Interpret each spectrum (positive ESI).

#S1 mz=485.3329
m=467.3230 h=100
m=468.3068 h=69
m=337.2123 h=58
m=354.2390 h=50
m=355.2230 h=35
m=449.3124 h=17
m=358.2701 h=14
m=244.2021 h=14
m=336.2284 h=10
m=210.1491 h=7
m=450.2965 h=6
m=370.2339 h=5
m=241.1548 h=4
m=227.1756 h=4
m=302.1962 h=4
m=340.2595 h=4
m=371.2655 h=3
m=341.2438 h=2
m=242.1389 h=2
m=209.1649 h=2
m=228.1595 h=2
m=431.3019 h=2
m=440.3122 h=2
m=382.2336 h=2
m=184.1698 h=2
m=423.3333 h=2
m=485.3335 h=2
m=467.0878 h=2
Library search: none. Formula: undetermined. RT = 2115 s

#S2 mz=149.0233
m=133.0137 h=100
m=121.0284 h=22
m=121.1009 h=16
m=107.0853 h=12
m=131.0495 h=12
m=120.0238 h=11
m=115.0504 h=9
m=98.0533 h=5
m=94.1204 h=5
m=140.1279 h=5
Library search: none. Formula: undetermined. RT = 2122 s

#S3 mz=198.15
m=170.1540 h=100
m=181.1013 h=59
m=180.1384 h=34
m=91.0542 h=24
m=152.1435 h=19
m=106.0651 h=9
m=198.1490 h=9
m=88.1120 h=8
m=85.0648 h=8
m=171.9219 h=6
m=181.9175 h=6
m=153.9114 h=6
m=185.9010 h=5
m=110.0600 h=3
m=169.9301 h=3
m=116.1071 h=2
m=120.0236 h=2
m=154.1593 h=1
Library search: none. Formula: undetermined. RT = 2126 s

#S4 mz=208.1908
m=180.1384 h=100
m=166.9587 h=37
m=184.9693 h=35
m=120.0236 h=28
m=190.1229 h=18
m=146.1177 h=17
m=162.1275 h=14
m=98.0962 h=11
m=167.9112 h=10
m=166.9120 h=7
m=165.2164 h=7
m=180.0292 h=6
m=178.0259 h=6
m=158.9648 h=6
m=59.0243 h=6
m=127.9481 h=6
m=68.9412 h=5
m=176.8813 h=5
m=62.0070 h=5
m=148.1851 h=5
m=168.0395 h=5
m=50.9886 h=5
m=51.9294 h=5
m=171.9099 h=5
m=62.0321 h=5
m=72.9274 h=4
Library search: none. Formula: undetermined. RT = 2128 s

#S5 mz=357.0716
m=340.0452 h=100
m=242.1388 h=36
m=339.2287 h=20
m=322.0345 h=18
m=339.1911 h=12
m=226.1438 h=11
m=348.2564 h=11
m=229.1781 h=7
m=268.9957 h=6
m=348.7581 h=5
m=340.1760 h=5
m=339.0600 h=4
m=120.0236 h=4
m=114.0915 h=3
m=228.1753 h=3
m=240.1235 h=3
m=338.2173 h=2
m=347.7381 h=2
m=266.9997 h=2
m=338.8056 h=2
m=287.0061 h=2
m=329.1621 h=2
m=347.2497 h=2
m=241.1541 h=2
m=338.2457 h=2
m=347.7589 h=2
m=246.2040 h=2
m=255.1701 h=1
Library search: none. Formula: undetermined. RT = 2133 s

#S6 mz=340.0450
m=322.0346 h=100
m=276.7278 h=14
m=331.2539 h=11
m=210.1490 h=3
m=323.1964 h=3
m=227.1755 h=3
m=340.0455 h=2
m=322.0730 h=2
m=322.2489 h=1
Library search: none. Formula: undetermined. RT = 2140 s

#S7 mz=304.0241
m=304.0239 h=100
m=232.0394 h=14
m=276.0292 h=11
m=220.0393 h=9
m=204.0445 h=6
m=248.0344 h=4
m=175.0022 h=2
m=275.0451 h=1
Likely metal adduct ion. RT = 2167 s

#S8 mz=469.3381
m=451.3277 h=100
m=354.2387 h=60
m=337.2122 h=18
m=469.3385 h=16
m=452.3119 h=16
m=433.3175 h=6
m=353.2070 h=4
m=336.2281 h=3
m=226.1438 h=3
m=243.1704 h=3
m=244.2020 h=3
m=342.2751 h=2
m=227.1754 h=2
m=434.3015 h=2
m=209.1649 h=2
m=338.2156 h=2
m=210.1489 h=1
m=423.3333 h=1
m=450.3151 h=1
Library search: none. Formula: undetermined. RT = 2211 s

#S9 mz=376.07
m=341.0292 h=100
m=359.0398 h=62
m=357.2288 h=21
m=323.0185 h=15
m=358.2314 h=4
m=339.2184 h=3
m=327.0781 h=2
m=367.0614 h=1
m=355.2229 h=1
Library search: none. Formula: undetermined. RT = 2250 s

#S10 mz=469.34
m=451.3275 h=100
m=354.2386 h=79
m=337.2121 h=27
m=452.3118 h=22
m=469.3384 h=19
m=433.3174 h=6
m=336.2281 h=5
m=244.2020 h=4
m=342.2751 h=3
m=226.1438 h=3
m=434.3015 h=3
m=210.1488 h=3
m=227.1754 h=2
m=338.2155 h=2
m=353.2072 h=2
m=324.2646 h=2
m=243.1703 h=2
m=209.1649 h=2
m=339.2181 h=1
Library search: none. Formula: undetermined. RT = 2276 s

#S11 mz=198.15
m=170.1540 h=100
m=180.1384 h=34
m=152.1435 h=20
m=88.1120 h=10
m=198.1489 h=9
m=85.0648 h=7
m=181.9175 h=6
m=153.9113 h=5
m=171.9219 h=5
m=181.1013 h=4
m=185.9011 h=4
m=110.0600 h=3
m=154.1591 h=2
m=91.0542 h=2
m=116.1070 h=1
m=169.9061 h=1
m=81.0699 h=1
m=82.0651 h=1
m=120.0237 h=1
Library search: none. Formula: undetermined. RT = 2286 s

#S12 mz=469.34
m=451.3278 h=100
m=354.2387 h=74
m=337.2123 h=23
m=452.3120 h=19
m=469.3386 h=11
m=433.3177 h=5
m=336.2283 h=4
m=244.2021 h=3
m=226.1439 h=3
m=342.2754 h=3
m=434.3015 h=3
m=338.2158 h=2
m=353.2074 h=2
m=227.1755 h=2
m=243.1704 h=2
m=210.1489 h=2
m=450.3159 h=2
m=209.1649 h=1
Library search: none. Formula: undetermined. RT = 2310 s

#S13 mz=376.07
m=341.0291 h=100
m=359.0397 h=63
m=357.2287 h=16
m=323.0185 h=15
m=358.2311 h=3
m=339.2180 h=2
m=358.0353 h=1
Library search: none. Formula: undetermined. RT = 2314 s

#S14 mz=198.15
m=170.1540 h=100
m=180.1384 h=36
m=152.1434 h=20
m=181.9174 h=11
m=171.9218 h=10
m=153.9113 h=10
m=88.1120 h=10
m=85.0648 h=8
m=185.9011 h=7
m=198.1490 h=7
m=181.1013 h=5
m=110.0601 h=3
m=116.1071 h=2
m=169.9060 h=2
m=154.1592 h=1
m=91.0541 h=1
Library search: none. Formula: undetermined. RT = 2318 s

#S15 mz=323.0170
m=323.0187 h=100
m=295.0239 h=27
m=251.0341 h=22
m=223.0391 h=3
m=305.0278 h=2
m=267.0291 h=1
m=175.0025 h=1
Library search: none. Formula: undetermined. RT = 2334 s

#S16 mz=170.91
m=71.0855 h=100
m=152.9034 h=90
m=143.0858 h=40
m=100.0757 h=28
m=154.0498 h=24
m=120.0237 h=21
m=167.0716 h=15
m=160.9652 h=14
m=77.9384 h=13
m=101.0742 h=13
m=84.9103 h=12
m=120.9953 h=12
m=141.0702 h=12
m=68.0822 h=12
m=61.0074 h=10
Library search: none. Formula: undetermined. RT = 2350 s

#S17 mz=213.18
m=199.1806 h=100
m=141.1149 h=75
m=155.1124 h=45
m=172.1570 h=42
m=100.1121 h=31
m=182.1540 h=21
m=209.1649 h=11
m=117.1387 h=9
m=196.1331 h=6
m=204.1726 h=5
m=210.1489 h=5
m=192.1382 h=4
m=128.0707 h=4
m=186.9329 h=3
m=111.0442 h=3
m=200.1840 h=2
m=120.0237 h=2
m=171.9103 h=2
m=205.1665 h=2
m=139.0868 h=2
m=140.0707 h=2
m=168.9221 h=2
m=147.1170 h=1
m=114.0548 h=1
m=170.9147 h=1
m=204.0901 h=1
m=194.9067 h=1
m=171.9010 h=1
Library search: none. Formula: undetermined. RT = 2357 s

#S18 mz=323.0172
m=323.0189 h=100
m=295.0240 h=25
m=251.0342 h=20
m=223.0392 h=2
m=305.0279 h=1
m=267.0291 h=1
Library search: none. Formula: undetermined. RT = 2365 s

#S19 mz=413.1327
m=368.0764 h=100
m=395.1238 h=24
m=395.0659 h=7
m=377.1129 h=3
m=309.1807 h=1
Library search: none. Formula: undetermined. RT = 2366 s

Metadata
Source given for the study: environmental samples
Acquired on: LTQ Orbitrap Velos Pro
Health: hydraulic fracturing unimpacted
Microcosm type: abiotic
Treatment: DBNPA biocide
Material: stream water
Setting: East Elk stream
Time: day 14
Data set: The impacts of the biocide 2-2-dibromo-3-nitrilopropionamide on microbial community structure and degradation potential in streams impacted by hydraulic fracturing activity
